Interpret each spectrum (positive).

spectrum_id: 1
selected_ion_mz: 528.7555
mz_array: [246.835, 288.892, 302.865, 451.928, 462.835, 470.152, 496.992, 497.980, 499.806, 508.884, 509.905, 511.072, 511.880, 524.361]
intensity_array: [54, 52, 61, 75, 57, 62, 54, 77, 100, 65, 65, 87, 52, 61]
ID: Likely inorganic or metal-containing ion. Confidence 0.65. Eluted at 3.1 min.

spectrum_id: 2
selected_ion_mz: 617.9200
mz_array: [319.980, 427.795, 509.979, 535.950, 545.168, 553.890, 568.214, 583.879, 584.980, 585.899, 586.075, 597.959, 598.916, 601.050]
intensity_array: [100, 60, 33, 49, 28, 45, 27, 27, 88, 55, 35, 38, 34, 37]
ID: Likely inorganic or metal-containing ion. Confidence 0.65. Eluted at 3.3 min.

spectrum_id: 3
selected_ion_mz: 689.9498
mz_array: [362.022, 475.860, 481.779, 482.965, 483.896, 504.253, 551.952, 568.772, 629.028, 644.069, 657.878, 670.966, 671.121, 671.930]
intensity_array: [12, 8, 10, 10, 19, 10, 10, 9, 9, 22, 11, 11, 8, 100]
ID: Likely inorganic or metal-containing ion. Confidence 0.65. Eluted at 3.7 min.

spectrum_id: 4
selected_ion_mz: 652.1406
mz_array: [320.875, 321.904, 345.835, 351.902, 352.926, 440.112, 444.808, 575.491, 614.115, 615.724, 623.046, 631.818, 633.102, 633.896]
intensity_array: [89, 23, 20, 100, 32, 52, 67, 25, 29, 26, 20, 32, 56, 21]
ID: Likely inorganic or metal-containing ion. Confidence 0.65. Eluted at 3.8 min.

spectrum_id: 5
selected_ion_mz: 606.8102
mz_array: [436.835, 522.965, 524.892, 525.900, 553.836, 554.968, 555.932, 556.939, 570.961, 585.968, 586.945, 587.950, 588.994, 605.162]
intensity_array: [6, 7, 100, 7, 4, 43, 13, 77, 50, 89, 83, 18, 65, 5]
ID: Likely inorganic or metal-containing ion. Confidence 0.65. Eluted at 4.0 min.

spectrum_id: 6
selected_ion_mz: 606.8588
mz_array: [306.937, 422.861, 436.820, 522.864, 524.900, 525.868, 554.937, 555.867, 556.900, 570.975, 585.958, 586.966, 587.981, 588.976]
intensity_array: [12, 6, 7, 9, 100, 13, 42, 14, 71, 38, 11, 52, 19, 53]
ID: Likely inorganic or metal-containing ion. Confidence 0.65. Eluted at 4.1 min.

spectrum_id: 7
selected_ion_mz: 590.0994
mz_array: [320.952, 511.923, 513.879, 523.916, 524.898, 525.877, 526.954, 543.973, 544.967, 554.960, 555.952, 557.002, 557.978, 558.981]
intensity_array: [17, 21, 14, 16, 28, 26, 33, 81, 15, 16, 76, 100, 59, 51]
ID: Likely inorganic or metal-containing ion. Confidence 0.65. Eluted at 4.9 min.

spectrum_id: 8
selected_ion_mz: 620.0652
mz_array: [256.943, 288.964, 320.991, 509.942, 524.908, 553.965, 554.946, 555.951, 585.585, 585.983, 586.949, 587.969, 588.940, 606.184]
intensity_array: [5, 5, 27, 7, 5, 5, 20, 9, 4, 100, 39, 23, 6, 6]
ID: Likely inorganic or metal-containing ion. Confidence 0.65. Eluted at 4.9 min.

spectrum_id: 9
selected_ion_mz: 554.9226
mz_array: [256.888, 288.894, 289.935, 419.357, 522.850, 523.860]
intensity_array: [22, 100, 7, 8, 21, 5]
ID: Likely inorganic or metal-containing ion. Confidence 0.65. Eluted at 5.0 min.

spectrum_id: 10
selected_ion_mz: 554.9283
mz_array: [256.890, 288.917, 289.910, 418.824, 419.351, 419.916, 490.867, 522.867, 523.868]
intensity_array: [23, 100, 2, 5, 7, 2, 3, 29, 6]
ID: Likely inorganic or metal-containing ion. Confidence 0.65. Eluted at 5.1 min.

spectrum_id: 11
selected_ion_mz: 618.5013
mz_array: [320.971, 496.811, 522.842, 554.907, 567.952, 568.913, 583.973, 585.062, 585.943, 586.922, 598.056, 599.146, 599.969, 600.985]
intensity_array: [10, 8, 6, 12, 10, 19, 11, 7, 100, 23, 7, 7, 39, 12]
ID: Likely inorganic or metal-containing ion. Confidence 0.65. Eluted at 5.7 min.

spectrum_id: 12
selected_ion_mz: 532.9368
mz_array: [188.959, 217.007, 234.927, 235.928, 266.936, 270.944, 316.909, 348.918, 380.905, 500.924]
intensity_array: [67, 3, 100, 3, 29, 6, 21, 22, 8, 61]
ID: Likely inorganic or metal-containing ion. Confidence 0.65. Eluted at 6.0 min.

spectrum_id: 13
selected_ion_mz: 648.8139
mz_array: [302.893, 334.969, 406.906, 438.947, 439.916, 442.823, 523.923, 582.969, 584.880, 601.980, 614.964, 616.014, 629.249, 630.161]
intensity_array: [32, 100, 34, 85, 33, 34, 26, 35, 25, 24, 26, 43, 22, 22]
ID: Likely inorganic or metal-containing ion. Confidence 0.65. Eluted at 6.5 min.

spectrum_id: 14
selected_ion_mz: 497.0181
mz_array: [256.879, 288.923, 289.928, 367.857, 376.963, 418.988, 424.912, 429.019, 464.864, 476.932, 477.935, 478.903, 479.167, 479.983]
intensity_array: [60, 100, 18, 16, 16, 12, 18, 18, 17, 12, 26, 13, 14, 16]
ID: Likely inorganic or metal-containing ion. Confidence 0.65. Eluted at 6.7 min.

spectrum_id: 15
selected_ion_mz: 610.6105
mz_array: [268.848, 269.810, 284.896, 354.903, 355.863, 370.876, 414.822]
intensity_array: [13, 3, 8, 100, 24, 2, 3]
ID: Likely inorganic or metal-containing ion. Confidence 0.65. Eluted at 14.0 min.

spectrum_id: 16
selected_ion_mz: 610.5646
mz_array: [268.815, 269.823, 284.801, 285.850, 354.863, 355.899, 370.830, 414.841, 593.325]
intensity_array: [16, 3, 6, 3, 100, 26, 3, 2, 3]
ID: Likely inorganic or metal-containing ion. Confidence 0.65. Eluted at 14.1 min.

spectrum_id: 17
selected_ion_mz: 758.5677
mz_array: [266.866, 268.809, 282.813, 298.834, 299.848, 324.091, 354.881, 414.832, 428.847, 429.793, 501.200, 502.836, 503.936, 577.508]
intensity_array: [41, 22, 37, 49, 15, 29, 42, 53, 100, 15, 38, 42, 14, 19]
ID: Tentative composition C42H81NO8P+. Much of the strong signal is not assigned to this ion. Eluted at 17.1 min.

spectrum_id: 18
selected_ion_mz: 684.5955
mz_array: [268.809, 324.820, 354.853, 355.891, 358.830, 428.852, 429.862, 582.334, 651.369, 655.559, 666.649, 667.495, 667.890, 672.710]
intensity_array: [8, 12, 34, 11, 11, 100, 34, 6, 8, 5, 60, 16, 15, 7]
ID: Likely inorganic or metal-containing ion. Confidence 0.65. Eluted at 17.4 min.

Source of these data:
Sample origin: Fungi
Mass spectrometer: amaZon X
Preparation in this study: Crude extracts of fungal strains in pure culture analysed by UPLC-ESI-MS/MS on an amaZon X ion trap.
Method: UPLC-ESI-MS/MS, amaZon X
Material: crude extract of pure fungal culture
Setting: root endosphere isolate
Data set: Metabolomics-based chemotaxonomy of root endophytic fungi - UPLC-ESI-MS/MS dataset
Tags: Endophytes, Fungi
Accession: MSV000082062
